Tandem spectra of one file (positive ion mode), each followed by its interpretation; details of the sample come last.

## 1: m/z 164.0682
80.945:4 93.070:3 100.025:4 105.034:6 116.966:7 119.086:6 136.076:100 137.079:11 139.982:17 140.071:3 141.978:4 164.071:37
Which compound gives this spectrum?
Likely formula C9H9NO2 ([M+H]+, ion C9H10NO2+). Retention time: 2.6 min.
Peaks:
  164.071 C9H10NO2+ (precursor)
  136.076 C8H10NO+ (loss of CO)
  105.034 C7H5O+ (loss of C2H5NO)

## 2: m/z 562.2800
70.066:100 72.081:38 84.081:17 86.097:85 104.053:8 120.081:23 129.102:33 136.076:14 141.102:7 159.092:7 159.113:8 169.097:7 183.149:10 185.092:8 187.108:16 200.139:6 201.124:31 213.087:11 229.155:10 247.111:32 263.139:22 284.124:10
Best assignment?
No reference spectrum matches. No formula scored well. Fragments with one fitting formula: 159.092 C10H11N2+, 120.081 C8H10N+, 86.097 C5H12N+, 84.081 C5H10N+, 72.081 C4H10N+, 70.066 C4H8N+. Retention time: 2.6 min.

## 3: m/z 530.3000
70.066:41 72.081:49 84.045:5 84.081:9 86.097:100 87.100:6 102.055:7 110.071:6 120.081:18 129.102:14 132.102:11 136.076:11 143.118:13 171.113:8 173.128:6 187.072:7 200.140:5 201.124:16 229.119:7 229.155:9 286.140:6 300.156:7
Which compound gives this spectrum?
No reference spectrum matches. No formula scored well. Fragments with one fitting formula: 120.081 C8H10N+, 102.055 C4H8NO2+, 86.097 C5H12N+, 84.081 C5H10N+, 84.045 C4H6NO+, 72.081 C4H10N+, 70.066 C4H8N+. Retention time: 2.6 min.

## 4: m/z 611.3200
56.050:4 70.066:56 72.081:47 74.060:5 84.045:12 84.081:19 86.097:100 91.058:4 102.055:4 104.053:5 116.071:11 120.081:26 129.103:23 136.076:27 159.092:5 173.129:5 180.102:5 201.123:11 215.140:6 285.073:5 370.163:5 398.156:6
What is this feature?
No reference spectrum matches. No formula scored well. Fragments with one fitting formula: 120.081 C8H10N+, 116.071 C5H10NO2+, 86.097 C5H12N+, 84.081 C5H10N+, 84.045 C4H6NO+, 74.060 C3H8NO+, 72.081 C4H10N+, 70.066 C4H8N+. Retention time: 2.7 min.

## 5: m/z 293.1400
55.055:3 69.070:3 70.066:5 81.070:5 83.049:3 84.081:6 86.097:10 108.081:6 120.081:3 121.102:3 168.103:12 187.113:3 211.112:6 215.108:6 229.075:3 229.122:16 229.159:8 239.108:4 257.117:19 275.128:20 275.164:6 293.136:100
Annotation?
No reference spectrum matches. No formula scored well. Neutral losses: 3 H2O to 239.108. Fragments with one fitting formula: 168.103 C9H14NO2+, 121.102 C9H13+, 120.081 C8H10N+, 108.081 C7H10N+, 86.097 C5H12N+, 84.081 C5H10N+, 81.070 C6H9+, 70.066 C4H8N+, 69.070 C5H9+, 55.055 C4H7+. Retention time: 2.7 min.

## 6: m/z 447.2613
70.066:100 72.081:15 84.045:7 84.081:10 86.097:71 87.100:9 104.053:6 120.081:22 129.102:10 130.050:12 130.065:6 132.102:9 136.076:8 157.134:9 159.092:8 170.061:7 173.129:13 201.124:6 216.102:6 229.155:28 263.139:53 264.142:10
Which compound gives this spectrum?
Likely formula C23H34N4O5 ([M+H]+, ion C23H35N4O5+). Retention time: 2.7 min.
Peaks:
  263.139 C14H19N2O3+ (loss of C9H16N2O2)
  229.155 C11H21N2O3+
  216.102 C13H14NO2+
  201.124 C9H17N2O3+
  173.129 C8H17N2O2+
  170.061 C11H8NO+
  159.092 C10H11N2+
  157.134 C8H17N2O+
  136.076 C8H10NO+
  132.102 C6H14NO2+
  130.065 C9H8N+
  130.050 C5H8NO3+
  129.102 C6H13N2O+
  120.081 C8H10N+
  86.097 C5H12N+
  84.081 C5H10N+
  84.045 C4H6NO+
  72.081 C4H10N+
  70.066 C4H8N+

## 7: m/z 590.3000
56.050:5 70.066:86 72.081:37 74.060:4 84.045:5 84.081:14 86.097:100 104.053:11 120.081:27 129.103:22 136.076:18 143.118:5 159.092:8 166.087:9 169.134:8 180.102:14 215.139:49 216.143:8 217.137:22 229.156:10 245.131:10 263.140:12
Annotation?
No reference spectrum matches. No formula scored well. Fragments with one fitting formula: 169.134 C9H17N2O+, 159.092 C10H11N2+, 120.081 C8H10N+, 86.097 C5H12N+, 84.081 C5H10N+, 72.081 C4H10N+, 70.066 C4H8N+. Retention time: 2.8 min.

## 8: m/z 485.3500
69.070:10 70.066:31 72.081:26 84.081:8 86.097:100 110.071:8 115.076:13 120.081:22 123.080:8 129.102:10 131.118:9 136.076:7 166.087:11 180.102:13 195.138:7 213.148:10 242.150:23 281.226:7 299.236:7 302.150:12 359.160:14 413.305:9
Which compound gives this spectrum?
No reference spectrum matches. No formula scored well. Fragments with one fitting formula: 120.081 C8H10N+, 86.097 C5H12N+, 84.081 C5H10N+, 72.081 C4H10N+, 70.066 C4H8N+, 69.070 C5H9+. Retention time: 2.8 min.

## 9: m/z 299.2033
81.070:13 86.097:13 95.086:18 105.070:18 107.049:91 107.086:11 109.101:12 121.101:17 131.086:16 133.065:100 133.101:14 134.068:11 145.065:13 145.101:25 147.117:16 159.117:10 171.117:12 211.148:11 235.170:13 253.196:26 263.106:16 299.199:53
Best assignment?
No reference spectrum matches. No formula scored well. Fragments with one fitting formula: 121.101 C9H13+, 109.101 C8H13+, 107.086 C8H11+, 95.086 C7H11+, 86.097 C5H12N+, 81.070 C6H9+. Retention time: 3.0 min.

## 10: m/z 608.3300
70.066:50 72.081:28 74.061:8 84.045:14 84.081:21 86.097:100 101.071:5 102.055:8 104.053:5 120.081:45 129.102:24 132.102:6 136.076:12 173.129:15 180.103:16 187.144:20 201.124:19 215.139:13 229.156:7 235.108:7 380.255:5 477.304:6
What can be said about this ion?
Likely formula C29H45N5O9 ([M+H]+, ion C29H46N5O9+). A better scan would help confirm this. Retention time: 3.0 min.
Peaks:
  380.255 C20H34N3O4+
  235.108 C12H15N2O3+
  229.156 C11H21N2O3+
  215.139 C10H19N2O3+
  201.124 C9H17N2O3+
  187.144 C9H19N2O2+
  180.103 C10H14NO2+
  173.129 C8H17N2O2+
  136.076 C8H10NO+
  132.102 C6H14NO2+
  129.102 C6H13N2O+
  120.081 C8H10N+
  102.055 C4H8NO2+
  101.071 C4H9N2O+
  86.097 C5H12N+
  84.081 C5H10N+
  84.045 C4H6NO+
  74.061 C3H8NO+
  72.081 C4H10N+
  70.066 C4H8N+

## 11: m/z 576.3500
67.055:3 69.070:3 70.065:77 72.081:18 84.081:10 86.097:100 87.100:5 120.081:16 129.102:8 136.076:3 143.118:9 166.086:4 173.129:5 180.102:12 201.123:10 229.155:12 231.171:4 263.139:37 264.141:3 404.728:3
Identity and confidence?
Likely formula C30H51NO8 ([M+Na]+, ion C30H51NNaO8+). Another ion of the same compound would help confirm this. Retention time: 3.2 min.
Peaks:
  229.155 C14H22NaO+
  180.102 C10H14NO2+
  166.086 C9H12NO2+
  120.081 C8H10N+
  86.097 C5H12N+
  84.081 C5H10N+
  72.081 C4H10N+
  70.065 C4H8N+

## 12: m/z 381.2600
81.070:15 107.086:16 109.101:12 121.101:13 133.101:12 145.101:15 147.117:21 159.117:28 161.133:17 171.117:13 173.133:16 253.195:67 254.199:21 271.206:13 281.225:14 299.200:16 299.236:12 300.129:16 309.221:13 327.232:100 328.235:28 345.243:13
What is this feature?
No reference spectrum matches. No formula scored well. Fragments with one fitting formula: 173.133 C13H17+, 171.117 C13H15+, 161.133 C12H17+, 159.117 C12H15+, 147.117 C11H15+, 145.101 C11H13+, 133.101 C10H13+, 121.101 C9H13+, 109.101 C8H13+, 107.086 C8H11+, 81.070 C6H9+. Retention time: 3.4 min.

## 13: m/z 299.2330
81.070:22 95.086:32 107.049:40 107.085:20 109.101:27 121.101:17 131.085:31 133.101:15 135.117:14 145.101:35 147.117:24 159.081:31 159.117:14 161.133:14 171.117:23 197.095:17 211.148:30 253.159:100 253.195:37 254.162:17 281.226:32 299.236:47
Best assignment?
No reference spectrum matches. No formula scored well. Fragments with one fitting formula: 161.133 C12H17+, 147.117 C11H15+, 135.117 C10H15+, 133.101 C10H13+, 121.101 C9H13+, 109.101 C8H13+, 107.085 C8H11+, 95.086 C7H11+, 81.070 C6H9+. Retention time: 3.5 min.

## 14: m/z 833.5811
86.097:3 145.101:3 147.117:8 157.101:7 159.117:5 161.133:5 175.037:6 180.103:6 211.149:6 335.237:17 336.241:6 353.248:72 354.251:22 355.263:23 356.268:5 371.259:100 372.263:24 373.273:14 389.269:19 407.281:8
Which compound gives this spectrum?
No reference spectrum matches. No formula scored well. Fragments with one fitting formula: 161.133 C12H17+, 159.117 C12H15+, 157.101 C12H13+, 147.117 C11H15+. Retention time: 3.7 min.

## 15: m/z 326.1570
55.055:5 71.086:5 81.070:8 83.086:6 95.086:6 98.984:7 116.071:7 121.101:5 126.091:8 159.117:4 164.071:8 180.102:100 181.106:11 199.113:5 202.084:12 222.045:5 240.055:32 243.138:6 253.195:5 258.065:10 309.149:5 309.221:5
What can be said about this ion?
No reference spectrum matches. No formula scored well. Fragments with one fitting formula: 116.071 C5H10NO2+, 95.086 C7H11+, 83.086 C6H11+, 81.070 C6H9+, 55.055 C4H7+. Retention time: 3.8 min.

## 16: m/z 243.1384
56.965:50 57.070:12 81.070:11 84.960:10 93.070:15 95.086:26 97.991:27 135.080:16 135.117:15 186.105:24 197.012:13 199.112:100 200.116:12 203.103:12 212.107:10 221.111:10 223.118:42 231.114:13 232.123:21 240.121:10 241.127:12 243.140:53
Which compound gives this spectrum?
Best ion formula, uncertain: C16H19O2+. Retention time: 3.8 min.

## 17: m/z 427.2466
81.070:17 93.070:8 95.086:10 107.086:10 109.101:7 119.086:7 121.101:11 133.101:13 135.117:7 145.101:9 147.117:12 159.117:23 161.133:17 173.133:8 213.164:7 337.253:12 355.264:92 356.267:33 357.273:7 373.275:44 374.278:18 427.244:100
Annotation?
Likely formula C24H36O5 ([M+Na]+, ion C24H36NaO5+). Class: Steroids and steroid derivatives. Another ion of the same compound would help confirm this. Retention time: 3.9 min.
Peaks:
  427.244 C24H36NaO5+ (precursor)
  213.164 C16H21+
  173.133 C13H17+
  161.133 C12H17+
  159.117 C12H15+
  147.117 C11H15+
  145.101 C11H13+
  135.117 C10H15+
  133.101 C10H13+
  121.101 C9H13+
  119.086 C9H11+
  109.101 C8H13+
  107.086 C8H11+
  95.086 C7H11+
  93.070 C7H9+
  81.070 C6H9+

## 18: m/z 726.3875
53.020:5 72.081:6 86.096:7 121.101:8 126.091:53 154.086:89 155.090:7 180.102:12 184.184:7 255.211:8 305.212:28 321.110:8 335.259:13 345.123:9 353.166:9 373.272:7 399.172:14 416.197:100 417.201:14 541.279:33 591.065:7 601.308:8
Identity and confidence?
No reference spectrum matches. Tentative formulas, best first: C40H56NO11+ (score 0.10, explains 87%). Fragments with one fitting formula: 121.101 C9H13+, 86.096 C5H12N+, 72.081 C4H10N+. Retention time: 4.3 min.

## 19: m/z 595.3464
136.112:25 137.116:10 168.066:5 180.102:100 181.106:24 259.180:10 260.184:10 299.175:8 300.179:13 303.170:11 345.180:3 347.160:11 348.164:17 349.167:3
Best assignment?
Best ion formula, uncertain: C33H47N4O6+. A better scan would help confirm this. Retention time: 4.4 min.
Peaks:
  347.160 C18H23N2O5+
  303.170 C17H23N2O3+
  299.175 C18H23N2O2+
  259.180 C16H23N2O+
  180.102 C10H14NO2+
  168.066 C8H10NO3+
  136.112 C9H14N+

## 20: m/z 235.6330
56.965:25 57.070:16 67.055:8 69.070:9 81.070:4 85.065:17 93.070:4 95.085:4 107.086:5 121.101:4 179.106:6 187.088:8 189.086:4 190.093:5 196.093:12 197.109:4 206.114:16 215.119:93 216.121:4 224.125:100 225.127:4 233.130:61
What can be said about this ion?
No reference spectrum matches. No formula scored well. Retention time: 4.6 min.

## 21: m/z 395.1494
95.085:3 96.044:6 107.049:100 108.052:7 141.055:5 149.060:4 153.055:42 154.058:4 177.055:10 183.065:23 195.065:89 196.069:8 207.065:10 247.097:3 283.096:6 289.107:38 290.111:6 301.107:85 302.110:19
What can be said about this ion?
Tentatively COc1cc(O)c(Cc2ccccc2O)c(O)c1C(=O)CCc1ccc(O)cc1 (C23H22O6, [M+H]+). Retention time: 4.9 min.
Candidates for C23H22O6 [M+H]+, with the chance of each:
  58% COc1cc(O)c(Cc2ccccc2O)c(O)c1C(=O)CCc1ccc(O)cc1
  42% other
Peaks:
  301.107 C17H17O5+ (loss of C6H6O)
  289.107 C16H17O5+ (loss of C7H6O)
  283.096 C17H15O4+ (loss of C6H8O2)
  207.065 C11H11O4+ (loss of C12H12O2)
  195.065 C10H11O4+
  183.065 C9H11O4+
  177.055 C10H9O3+
  153.055 C8H9O3+
  149.060 C9H9O2+
  141.055 C7H9O3+
  107.049 C7H7O+

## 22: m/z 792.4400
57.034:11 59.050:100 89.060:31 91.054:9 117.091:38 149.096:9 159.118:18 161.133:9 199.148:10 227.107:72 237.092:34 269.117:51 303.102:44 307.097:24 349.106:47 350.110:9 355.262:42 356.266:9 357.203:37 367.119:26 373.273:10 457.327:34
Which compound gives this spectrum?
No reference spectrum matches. No formula scored well. Fragments with one fitting formula: 161.133 C12H17+, 159.118 C12H15+, 91.054 C7H7+, 89.060 C4H9O2+, 59.050 C3H7O+, 57.034 C3H5O+. Retention time: 5.2 min.

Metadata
Source: Rattus norvegicus
MS platform: Q Exactive
Study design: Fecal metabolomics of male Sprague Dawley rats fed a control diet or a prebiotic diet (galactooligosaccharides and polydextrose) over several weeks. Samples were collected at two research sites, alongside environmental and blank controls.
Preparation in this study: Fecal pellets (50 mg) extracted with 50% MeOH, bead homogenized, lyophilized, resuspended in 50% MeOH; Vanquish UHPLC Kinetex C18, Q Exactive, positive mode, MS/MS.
Sample metadata: material: feces
Project: ONR RatStudy
Keywords: Sleep Deprivation
